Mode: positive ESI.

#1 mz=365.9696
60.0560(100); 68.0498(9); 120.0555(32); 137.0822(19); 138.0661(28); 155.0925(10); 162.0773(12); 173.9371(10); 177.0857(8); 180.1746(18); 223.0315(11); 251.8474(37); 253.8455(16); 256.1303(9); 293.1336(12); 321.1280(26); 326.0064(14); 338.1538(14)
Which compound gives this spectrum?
Low-mass fragments fit 162.0773 C7H8N5+, 155.0925 C6H11N4O+, 138.0661 C6H8N3O+, 137.0822 C6H9N4+, 120.0555 C6H6N3+, 68.0498 C4H6N+. Observed at 3.3 min.

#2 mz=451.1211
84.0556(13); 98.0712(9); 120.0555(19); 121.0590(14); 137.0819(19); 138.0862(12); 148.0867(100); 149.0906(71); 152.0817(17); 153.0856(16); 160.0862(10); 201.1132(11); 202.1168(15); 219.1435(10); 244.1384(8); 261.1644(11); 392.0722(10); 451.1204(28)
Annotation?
Low-mass fragments fit 160.0862 C9H10N3+, 152.0817 C7H10N3O+, 148.0867 C8H10N3+, 137.0819 C6H9N4+, 120.0555 C6H6N3+, 98.0712 C4H8N3+, 84.0556 C3H6N3+. Observed at 3.3 min.

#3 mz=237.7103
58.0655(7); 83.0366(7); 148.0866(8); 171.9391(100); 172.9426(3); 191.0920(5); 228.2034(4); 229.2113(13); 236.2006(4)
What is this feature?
Unassigned. Observed at 3.3 min.

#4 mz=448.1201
84.0557(8) C3H6N3+; 96.0555(5) C4H6N3+; 98.0712(7) C4H8N3+; 148.0868(100) C8H10N3+; 160.0868(9) C9H10N3+; 165.1133(4) C8H13N4+; 177.1133(8); 189.1133(8) C10H13N4+; 201.1132(15) C11H13N4+; 218.1399(10) C11H16N5+; 231.1352(6) C11H15N6+; 243.1352(7) C12H15N6+; 248.1617(5) C11H18N7+; 260.1617(9) C12H18N7+; 277.1881(6) C12H21N8+; 336.0453(5) C13H15BrN5O+; 389.0717(7) C16H18BrN6O+ (CH5N3 lost); 448.1200(17) precursor
Which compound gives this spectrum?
Ion C17H23BrN9O+, likely [M+H]+ of C17H22BrN9O; structure open. Observed at 3.3 min.
Possible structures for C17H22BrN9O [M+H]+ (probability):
  NCC1C(CNC(=O)c2cc(Br)c[nH]2)C(c2cnc(N)[nH]2)C1c1cnc(N)[nH]1 (in silico) 0.11
  NCC1C(c2cnc(N)[nH]2)C(CNC(=O)c2cc(Br)c[nH]2)C1c1cnc(N)[nH]1 (in silico) 0.03
  not listed 0.86

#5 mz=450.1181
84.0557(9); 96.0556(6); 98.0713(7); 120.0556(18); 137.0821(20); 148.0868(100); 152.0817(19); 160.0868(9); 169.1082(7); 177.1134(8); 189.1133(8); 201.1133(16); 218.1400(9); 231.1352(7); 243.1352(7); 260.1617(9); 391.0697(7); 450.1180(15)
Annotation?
Tentative formulas, best first: C17H20N7O6S+, score 0.28. Low-mass fragments fit 169.1082 C7H13N4O+, 160.0868 C9H10N3+, 152.0817 C7H10N3O+, 148.0868 C8H10N3+, 137.0821 C6H9N4+, 120.0556 C6H6N3+, 98.0713 C4H8N3+, 96.0556 C4H6N3+, 84.0557 C3H6N3+. Observed at 3.3 min.

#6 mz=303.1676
60.0560(12); 84.0557(18) C3H6N3+; 96.0556(11) C4H6N3+; 98.0712(9) C4H8N3+; 122.0711(7) C6H8N3+; 134.0711(8) C7H8N3+; 148.0867(56) C8H10N3+; 160.0867(9) C9H10N3+; 187.0975(6) C10H11N4+; 189.1131(6) C10H13N4+; 191.0921(30) C9H11N4O+; 201.1140(8) C11H13N4+; 231.1350(9) C11H15N6+ (C2H4N2O lost); 243.1351(17) C12H15N6+ (CH4N2O lost); 244.1190(47) C12H14N5O+ (CH5N3 lost); 274.1406(27) C12H16N7O+ (CH3N lost); 286.1408(58) C13H16N7O+ (NH3 lost); 303.1673(100) precursor
Best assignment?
Ion C13H19N8O+, likely [M+H]+ of C13H18N8O; structure open. Observed at 3.4 min.

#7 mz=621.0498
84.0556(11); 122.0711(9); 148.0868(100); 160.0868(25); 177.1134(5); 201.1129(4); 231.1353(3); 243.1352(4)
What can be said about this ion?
Ion formula probably C22H25Br2N10O2+. The selected precursor is its M+2 isotope peak. Observed at 3.4 min.

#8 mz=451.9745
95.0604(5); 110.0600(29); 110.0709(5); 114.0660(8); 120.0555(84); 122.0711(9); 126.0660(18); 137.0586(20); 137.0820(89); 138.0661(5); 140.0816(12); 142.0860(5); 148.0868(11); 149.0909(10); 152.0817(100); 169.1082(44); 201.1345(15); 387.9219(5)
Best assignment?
Low-mass fragments fit 169.1082 C7H13N4O+, 152.0817 C7H10N3O+, 148.0868 C8H10N3+, 140.0816 C6H10N3O+, 138.0661 C6H8N3O+, 137.0820 C6H9N4+, 126.0660 C5H8N3O+, 122.0711 C6H8N3+, 120.0555 C6H6N3+, 114.0660 C4H8N3O+, 110.0600 C6H8NO+, 95.0604 C5H7N2+. Observed at 3.4 min.

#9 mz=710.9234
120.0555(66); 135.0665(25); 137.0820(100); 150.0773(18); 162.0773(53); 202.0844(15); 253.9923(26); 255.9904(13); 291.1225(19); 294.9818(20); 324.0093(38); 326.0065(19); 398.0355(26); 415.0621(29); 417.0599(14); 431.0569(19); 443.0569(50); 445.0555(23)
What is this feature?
Low-mass fragments fit 162.0773 C7H8N5+, 150.0773 C6H8N5+, 137.0820 C6H9N4+, 135.0665 C6H7N4+, 120.0555 C6H6N3+. Observed at 3.4 min.

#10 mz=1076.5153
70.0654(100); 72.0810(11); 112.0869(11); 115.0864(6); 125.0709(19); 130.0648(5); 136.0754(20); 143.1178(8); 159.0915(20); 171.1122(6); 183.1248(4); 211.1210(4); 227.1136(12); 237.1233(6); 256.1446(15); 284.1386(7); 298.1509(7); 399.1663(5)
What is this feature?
Low-mass fragments fit 171.1122 C8H15N2O2+, 159.0915 C10H11N2+, 143.1178 C7H15N2O+, 136.0754 C8H10NO+, 130.0648 C9H8N+, 125.0709 C6H9N2O+, 115.0864 C5H11N2O+, 112.0869 C5H10N3+, 72.0810 C4H10N+, 70.0654 C4H8N+. Often a marker: 159.0915 (tryptophan immonium), 136.0754 (tyrosine immonium), 70.0654 (proline immonium); isomers are possible. Observed at 3.4 min.

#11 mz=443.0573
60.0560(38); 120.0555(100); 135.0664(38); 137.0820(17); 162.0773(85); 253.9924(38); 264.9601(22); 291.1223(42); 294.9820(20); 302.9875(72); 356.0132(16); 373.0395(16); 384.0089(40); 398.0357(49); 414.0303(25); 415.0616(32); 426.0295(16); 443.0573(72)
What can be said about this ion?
Tentative formulas, best first: C17H10F2N8O3P+, score 0.50; C18H10ClF2N8O2+, score 0.50. Neutral losses: NH3 to 426.0295, CO to 415.0616, CH3NO to 398.0357. Low-mass fragments fit 162.0773 C7H8N5+, 137.0820 C6H9N4+, 135.0664 C6H7N4+, 120.0555 C6H6N3+. Observed at 3.4 min.

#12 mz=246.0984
58.0656(9) C3H8N+; 107.0855(8) C8H11+; 133.0758(9) C8H9N2+; 147.0549(7) C8H7N2O+ (C3H5N3O lost); 159.0552(23) C9H7N2O+ (C2H5N3O lost); 161.0708(10) C9H9N2O+ (C2H3N3O lost); 165.0658(9) C8H9N2O2+ (C3H3N3 lost); 174.1276(42); 176.0820(8) C9H10N3O+ (C2H2N2O lost); 186.0660(8) C10H8N3O+ (CH4N2O lost); 187.0500(67) C10H7N2O2+ (CH5N3 lost); 193.0606(29); 203.0925(35) C10H11N4O+ (HNCO lost); 217.0719(62) C10H9N4O2+ (CH3N lost); 223.2109(9); 229.0720(52) C11H9N4O2+ (NH3 lost); 237.2085(84); 246.0985(100) precursor
What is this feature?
Ion C11H12N5O2+, likely [M+H]+ of C11H11N5O2; structure open. Observed at 3.4 min.
Possible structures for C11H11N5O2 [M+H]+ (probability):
  N=C1NC(=O)C(=C2CCNC(=O)c3[nH]ccc32)N1 0.42
  NC1=NC(=C2CNC(=O)c3[nH]ccc3C2)C(=O)N1 0.05
  not listed 0.53

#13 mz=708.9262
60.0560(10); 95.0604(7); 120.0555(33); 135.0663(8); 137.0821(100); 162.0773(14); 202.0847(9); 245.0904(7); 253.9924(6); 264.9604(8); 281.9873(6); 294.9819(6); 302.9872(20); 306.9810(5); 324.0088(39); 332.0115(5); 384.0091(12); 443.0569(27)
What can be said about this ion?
Low-mass fragments fit 162.0773 C7H8N5+, 137.0821 C6H9N4+, 135.0663 C6H7N4+, 120.0555 C6H6N3+, 95.0604 C5H7N2+. Observed at 3.4 min.

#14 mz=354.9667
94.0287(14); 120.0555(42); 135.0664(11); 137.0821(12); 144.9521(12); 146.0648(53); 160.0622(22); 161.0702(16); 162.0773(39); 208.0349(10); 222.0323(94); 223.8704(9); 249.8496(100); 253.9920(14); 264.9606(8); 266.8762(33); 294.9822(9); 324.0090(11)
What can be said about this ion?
Low-mass fragments fit 137.0821 C6H9N4+, 135.0664 C6H7N4+, 120.0555 C6H6N3+, 94.0287 C5H4NO+. Observed at 3.4 min.

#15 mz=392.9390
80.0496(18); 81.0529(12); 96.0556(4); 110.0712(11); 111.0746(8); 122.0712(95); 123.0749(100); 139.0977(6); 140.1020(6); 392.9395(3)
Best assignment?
Low-mass fragments fit 139.0977 C6H11N4+, 122.0712 C6H8N3+, 110.0712 C5H8N3+, 80.0496 C5H6N+. Observed at 3.5 min.

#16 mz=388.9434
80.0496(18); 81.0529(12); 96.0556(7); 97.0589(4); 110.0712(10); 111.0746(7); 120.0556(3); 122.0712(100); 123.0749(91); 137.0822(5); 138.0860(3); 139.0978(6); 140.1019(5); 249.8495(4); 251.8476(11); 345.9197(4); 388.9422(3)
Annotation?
Tentatively Oroidin - CASMI2016 Category 1 - Challenge 7, Nc1nc(C=CCNC(=O)c2cc(Br)c(Br)[nH]2)c[nH]1 (C11H11Br2N5O, [M+H]+). The selected precursor is its M+1 isotope peak. Observed at 3.5 min.

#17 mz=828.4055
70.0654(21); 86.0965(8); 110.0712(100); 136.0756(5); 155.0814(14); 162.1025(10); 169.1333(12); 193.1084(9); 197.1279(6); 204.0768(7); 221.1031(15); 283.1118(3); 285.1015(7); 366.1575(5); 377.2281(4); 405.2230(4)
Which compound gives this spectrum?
Low-mass fragments fit 169.1333 C9H17N2O+, 162.1025 C9H12N3+, 155.0814 C7H11N2O2+, 136.0756 C8H10NO+, 110.0712 C5H8N3+, 86.0965 C5H12N+, 70.0654 C4H8N+. Often a marker: 110.0712 (histidine immonium), 70.0654 (proline immonium); isomers are possible. Observed at 3.5 min.

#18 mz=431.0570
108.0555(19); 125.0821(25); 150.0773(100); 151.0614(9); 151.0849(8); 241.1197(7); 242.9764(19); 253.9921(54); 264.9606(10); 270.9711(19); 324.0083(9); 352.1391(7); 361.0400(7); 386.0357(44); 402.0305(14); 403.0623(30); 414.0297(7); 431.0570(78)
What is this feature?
Neutral losses: CO to 403.0623, CH3NO to 386.0357. Low-mass fragments fit 151.0614 C6H7N4O+, 150.0773 C6H8N5+, 125.0821 C5H9N4+, 108.0555 C5H6N3+. Observed at 3.5 min.

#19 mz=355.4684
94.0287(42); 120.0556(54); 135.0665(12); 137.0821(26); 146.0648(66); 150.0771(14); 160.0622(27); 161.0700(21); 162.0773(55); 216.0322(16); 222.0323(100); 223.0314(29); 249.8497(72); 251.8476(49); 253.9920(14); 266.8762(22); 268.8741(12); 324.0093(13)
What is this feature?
Low-mass fragments fit 150.0771 C6H8N5+, 137.0821 C6H9N4+, 135.0665 C6H7N4+, 120.0556 C6H6N3+, 94.0287 C5H4NO+. Observed at 3.5 min.

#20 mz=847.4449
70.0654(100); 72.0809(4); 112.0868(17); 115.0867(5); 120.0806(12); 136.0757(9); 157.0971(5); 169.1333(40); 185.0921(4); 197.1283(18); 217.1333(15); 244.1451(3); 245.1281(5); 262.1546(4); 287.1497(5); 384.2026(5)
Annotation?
Low-mass fragments fit 169.1333 C9H17N2O+, 157.0971 C7H13N2O2+, 136.0757 C8H10NO+, 120.0806 C8H10N+, 115.0867 C5H11N2O+, 112.0868 C5H10N3+, 70.0654 C4H8N+. Often a marker: 70.0654 (proline immonium); isomers are possible. Observed at 3.5 min.

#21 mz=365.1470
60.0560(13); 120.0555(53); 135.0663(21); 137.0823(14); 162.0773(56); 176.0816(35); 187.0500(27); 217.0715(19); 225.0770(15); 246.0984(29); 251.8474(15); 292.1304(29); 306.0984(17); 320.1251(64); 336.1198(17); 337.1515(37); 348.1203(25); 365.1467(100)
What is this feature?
Tentative formulas, best first: C17H17N8O2+, score 0.20. Neutral losses: NH3 to 348.1203, CO to 337.1515, CH3NO to 320.1251. Low-mass fragments fit 162.0773 C7H8N5+, 137.0823 C6H9N4+, 135.0663 C6H7N4+, 120.0555 C6H6N3+. Observed at 3.5 min.

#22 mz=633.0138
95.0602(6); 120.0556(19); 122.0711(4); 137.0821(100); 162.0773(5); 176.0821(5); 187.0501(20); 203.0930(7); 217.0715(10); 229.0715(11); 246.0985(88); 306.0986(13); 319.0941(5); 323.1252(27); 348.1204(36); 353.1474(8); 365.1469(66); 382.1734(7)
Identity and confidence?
Low-mass fragments fit 162.0773 C7H8N5+, 137.0821 C6H9N4+, 120.0556 C6H6N3+, 95.0602 C5H7N2+. Observed at 3.5 min.

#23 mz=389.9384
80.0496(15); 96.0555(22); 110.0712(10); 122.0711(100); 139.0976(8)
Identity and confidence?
Tentative formulas, best first: C11H9BrN3O6S+, score 0.12. Low-mass fragments fit 139.0976 C6H11N4+, 122.0711 C6H8N3+, 110.0712 C5H8N3+, 96.0555 C4H6N3+, 80.0496 C5H6N+. Observed at 3.5 min.

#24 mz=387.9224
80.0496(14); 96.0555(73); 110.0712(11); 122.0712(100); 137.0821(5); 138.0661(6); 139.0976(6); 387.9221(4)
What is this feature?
Low-mass fragments fit 139.0976 C6H11N4+, 138.0661 C6H8N3O+, 137.0821 C6H9N4+, 122.0712 C6H8N3+, 110.0712 C5H8N3+, 96.0555 C4H6N3+, 80.0496 C5H6N+. Observed at 3.5 min.

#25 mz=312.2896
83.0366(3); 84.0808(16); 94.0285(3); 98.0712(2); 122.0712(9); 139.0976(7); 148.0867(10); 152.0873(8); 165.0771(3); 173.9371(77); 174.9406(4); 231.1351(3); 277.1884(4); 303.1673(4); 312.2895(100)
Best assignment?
Low-mass fragments fit 84.0808 C5H10N+. Often a marker: 84.0808 (lysine or pipecolate immonium); isomers are possible. Observed at 3.6 min.

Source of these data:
Source given for the study: environmental samples
MS platform: Q Exactive
Study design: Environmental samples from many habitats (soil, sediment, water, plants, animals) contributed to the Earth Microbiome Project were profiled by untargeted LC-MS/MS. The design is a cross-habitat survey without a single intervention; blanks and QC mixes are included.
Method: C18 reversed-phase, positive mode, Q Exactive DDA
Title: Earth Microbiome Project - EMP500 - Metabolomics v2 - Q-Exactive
